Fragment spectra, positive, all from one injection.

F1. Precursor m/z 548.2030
358.1463 (5), 357.1466 (13, C24H21O3+), 311.1389 (7, C18H19N2O3+), 263.1374 (10, C14H19N2O3+), 247.1416 (31), 243.0840 (6), 220.1537 (8), 219.1497 (39, C13H19N2O+), 188.1055 (5, C12H14NO+), 187.1075 (100, C8H15N2O3+), 183.1493 (9, C10H19N2O+), 136.0768 (11), 130.0503 (5, C5H8NO3+), 129.1015 (8, C6H13N2O+), 120.0800 (25, C8H10N+), 116.0691 (6), 86.0960 (10, C5H12N+), 84.0479 (6)
-> Ion C29H30N3O8+, likely [M+H]+ of C29H29N3O8; structure open. This scan alone may not settle the call. Confidence 0.76. RT 241 s.
Chance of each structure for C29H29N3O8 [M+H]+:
0.13 CC(=O)NC1Cc2ccc(cc2)Oc2cc(ccc2O)CC(C(=O)O)N=C(O)C(Cc2ccc(O)cc2)N=C1O
0.11 CC(=O)NC1Cc2cccc(c2)Oc2cc(ccc2O)CC(C(=O)O)NC(=O)C(Cc2ccc(O)cc2)NC1=O
0.76 not listed

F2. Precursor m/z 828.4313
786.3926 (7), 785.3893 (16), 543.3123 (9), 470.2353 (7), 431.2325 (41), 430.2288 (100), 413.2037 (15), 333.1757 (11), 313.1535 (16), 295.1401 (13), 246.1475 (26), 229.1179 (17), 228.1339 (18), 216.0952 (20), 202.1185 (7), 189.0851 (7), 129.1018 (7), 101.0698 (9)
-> Small ions: 101.0698 C4H9N2O+. No formula scored well. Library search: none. RT 241 s.

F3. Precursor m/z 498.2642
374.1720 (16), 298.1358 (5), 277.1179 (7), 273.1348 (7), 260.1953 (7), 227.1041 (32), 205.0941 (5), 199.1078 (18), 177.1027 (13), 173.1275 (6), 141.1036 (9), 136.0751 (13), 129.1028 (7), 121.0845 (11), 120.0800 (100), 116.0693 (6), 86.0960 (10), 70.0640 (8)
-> Small ions: 129.1028 C6H13N2O+, 120.0800 C8H10N+, 116.0693 C5H10NO2+, 86.0960 C5H12N+, 70.0640 C4H8N+. No formula scored well. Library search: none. RT 239 s.

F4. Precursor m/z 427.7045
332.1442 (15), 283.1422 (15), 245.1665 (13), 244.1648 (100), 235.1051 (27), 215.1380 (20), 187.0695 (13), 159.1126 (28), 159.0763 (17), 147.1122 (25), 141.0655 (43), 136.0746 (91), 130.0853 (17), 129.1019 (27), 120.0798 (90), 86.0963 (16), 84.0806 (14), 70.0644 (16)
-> Small ions: 147.1122 C6H15N2O2+, 120.0798 C8H10N+, 86.0963 C5H12N+, 84.0806 C5H10N+, 70.0644 C4H8N+. No formula scored well. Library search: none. RT 197 s.

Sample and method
Sample origin: Acinonyx jubatus
Instrument: maXis
Sample: method: C18 positive ESI maXis; material: feces; health: healthy; time: DAY 20
Study: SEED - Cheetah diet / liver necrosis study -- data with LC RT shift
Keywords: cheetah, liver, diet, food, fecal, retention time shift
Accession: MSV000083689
